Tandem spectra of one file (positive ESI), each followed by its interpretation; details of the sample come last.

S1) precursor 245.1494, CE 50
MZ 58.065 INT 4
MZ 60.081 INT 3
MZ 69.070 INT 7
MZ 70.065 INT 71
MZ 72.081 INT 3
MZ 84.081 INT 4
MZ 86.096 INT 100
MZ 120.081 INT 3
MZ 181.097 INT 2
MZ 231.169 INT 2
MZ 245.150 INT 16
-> Peaks explained: 86.096 C5H12N+, 70.065 C4H8N+. Ion C11H21N2O4+, likely [M+H]+ of C11H20N2O4; structure open. Class: Carboxylic acids and derivatives. The spectrum may be mixed. RT 7.1 min.

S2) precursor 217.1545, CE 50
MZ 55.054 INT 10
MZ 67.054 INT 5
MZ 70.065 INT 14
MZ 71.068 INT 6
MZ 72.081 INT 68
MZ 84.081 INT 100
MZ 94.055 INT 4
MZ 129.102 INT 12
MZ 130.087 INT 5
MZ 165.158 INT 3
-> Fragments: 84.081 C5H10N+, 72.081 C4H10N+, 70.065 C4H8N+. Ion C10H21N2O3+, likely [M+H]+ of C10H20N2O3; structure open. The spectrum may be mixed. RT 7.1 min.
Structure candidates for C10H20N2O3 [M+H]+, most likely first: Valylvaline, CC(C)C(N)C(=O)NC(C(=O)O)C(C)C, p=12%; none of these, p=88%

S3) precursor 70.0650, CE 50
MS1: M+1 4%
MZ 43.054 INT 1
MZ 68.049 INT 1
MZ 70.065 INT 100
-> Composition C4H8N+; not identified further. RT 7.1 min.

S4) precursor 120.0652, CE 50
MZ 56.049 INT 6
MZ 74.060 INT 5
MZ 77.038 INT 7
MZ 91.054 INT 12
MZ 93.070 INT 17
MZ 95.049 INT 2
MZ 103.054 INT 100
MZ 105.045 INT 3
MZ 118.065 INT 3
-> Fragment formulas: 74.060 C3H8NO+, 56.049 C3H6N+. Composition C4H10NO3+; not identified further. The spectrum may be mixed. RT 7.1 min.

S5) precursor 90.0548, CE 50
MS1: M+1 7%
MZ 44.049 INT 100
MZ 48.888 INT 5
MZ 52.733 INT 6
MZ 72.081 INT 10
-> Tentatively Alanine, CC(N)C(=O)O (C3H7NO2, [M+H]+). Class: Carboxylic acids and derivatives. RT 7.1 min.
Structure candidates for C3H7NO2 [M+H]+, most likely first: Alanine, CC(N)C(=O)O, p=51%; Sarcosine, CNCC(=O)O, p=13%; none of these, p=36%

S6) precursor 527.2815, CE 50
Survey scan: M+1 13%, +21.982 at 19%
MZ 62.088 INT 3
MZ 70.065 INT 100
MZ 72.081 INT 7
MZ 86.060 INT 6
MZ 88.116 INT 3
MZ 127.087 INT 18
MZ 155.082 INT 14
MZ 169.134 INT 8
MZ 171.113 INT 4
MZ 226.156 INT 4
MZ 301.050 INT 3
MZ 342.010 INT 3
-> Best ion formula, uncertain: C23H39N6O8+. Class: Polypeptides. RT 7.1 min.

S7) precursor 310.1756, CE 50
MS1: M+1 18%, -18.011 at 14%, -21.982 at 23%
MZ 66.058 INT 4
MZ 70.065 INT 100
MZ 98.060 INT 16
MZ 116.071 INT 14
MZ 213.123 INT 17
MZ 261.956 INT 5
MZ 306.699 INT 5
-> Fragment formulas: 213.123 C10H17N2O3+, 98.060 C5H8NO+, 70.065 C4H8N+. Likely Pro-Pro-Pro, O=C(O)C1CCCN1C(=O)C1CCCN1C(=O)C1CCCN1 or a close isomer (C15H23N3O4, [M+H]+). Class: Polypeptides. RT 7.1 min.
Structure candidates for C15H23N3O4 [M+H]+, most likely first: Pro-Pro-Pro, O=C(O)C1CCCN1C(=O)C1CCCN1C(=O)C1CCCN1, p=78%; none of these, p=22%

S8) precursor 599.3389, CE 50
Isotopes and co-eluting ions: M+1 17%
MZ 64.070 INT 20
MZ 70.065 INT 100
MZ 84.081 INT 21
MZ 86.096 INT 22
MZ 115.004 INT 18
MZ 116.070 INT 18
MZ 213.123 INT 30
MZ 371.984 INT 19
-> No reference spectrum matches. Formula: undetermined. Small ions: 86.096 C5H12N+, 84.081 C5H10N+, 70.065 C4H8N+. Possible markers: 86.096 (leucine or isoleucine immonium), 84.081 (lysine or pipecolate immonium), 70.065 (proline immonium). RT 7.1 min.

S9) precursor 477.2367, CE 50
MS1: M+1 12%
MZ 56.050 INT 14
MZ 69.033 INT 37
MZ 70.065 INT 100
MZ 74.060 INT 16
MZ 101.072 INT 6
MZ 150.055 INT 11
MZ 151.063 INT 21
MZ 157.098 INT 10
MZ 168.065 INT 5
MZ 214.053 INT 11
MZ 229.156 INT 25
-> Composition C20H37N4O7S+; not identified further. Class: Polypeptides. A better scan would help confirm this. RT 7.1 min.

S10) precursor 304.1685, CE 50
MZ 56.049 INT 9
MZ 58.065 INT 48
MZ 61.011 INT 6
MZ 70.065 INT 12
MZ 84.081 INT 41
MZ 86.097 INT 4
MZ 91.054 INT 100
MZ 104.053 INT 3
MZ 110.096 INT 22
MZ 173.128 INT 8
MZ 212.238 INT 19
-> Best ion formula, uncertain: C13H24N3O5+. What was isolated is the M+2 isotope of that ion. The spectrum may be mixed. RT 7.1 min.

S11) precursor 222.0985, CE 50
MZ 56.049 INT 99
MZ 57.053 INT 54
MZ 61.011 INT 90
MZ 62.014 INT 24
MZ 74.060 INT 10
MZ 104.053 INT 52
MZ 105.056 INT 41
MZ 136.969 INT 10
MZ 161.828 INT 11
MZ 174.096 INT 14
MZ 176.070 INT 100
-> Ion C8H17N2O3S+, likely [M+H]+ of C8H16N2O3S; structure open. Class: Carboxylic acids and derivatives. What was isolated is the M+1 isotope of that ion. RT 7.1 min.

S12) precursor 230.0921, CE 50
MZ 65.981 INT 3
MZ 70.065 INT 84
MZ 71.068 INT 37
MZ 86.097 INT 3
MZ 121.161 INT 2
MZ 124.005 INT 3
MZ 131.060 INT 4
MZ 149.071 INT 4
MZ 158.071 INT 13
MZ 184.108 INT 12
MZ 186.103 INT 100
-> Fragments: 186.103 C11H12N3+, 158.071 C9H8N3+, 131.060 C8H7N2+, 70.065 C4H8N+. Best ion formula, uncertain: C12H12N3O2+. The spectrum may be mixed. RT 7.2 min.

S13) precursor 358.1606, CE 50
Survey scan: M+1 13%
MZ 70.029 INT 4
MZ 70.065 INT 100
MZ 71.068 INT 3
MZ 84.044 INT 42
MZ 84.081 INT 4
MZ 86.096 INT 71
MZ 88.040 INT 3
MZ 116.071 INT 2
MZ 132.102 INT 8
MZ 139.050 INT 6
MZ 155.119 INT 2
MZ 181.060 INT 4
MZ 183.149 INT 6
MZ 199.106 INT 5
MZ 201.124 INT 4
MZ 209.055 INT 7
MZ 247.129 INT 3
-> Ion C15H24N3O7+, likely [M+H]+ of C15H23N3O7; structure open. A better scan would help confirm this. RT 7.2 min.

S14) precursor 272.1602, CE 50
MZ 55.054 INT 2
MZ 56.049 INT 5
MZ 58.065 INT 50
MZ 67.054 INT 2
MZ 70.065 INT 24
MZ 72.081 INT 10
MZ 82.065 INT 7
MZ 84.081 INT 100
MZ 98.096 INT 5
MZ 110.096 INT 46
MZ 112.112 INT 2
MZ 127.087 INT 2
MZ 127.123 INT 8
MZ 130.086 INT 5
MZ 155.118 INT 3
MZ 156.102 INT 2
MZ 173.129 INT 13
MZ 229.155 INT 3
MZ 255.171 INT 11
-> Ion C12H22N3O4+, likely [M+H]+ of C12H21N3O4; structure open. A better scan would help confirm this. The spectrum may be mixed. RT 7.2 min.
Structure candidates for C12H21N3O4 [M+H]+, most likely first: Pro-Val-Gly, CC(C)C(NC(=O)C1CCCN1)C(=O)NCC(=O)O, p=33%; none of these, p=67%

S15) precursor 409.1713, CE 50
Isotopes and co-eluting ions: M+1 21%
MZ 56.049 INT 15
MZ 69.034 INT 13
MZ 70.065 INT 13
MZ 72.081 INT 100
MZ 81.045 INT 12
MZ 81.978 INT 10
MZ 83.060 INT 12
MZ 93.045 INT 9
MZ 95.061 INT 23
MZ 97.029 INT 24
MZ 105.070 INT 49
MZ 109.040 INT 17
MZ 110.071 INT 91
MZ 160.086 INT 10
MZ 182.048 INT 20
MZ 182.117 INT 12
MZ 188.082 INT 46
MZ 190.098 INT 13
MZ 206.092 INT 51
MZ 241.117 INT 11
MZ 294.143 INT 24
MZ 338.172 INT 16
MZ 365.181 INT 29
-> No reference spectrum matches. Formula candidates: C18H25N4O7+, score 0.39. Losses from the precursor: C8H13NO5 to 206.092. Small ions: 110.071 C5H8N3+, 105.070 C8H9+, 83.060 C4H7N2+, 81.045 C4H5N2+, 72.081 C4H10N+, 70.065 C4H8N+, 69.034 C4H5O+, 56.049 C3H6N+. Possible markers: 110.071 (histidine immonium). RT 7.2 min.

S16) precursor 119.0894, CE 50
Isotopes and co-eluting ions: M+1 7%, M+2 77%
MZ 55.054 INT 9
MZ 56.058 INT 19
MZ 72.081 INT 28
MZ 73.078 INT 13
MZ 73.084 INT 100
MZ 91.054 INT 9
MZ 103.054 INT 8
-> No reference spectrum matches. Formula: undetermined. Losses from the precursor: CH2O2 to 73.084. RT 7.2 min.

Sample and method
Organism or sample type: Escherichia coli
Acquired on: Thermo Orbitrap Exploris 240
Dose: 4x MIC
Time: 0 h
Strain: clinical isolate
Material: culture supernatant
Dataset: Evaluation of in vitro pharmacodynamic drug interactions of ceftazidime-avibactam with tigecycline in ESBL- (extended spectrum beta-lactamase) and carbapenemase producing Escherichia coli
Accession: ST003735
